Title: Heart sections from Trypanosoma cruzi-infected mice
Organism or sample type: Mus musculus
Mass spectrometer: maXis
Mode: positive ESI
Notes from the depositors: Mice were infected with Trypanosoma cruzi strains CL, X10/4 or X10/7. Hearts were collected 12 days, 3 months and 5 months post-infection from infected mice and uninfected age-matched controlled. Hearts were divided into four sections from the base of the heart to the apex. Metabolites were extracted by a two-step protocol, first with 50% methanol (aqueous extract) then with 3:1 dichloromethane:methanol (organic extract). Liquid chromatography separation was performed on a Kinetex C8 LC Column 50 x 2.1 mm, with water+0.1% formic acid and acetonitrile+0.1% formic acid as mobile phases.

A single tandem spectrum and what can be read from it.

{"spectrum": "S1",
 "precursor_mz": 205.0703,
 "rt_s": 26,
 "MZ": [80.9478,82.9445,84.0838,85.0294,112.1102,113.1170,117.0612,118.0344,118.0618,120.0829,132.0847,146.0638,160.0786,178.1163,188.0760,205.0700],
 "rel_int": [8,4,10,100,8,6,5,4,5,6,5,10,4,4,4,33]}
Best ion formula, uncertain: C8H13O6+.
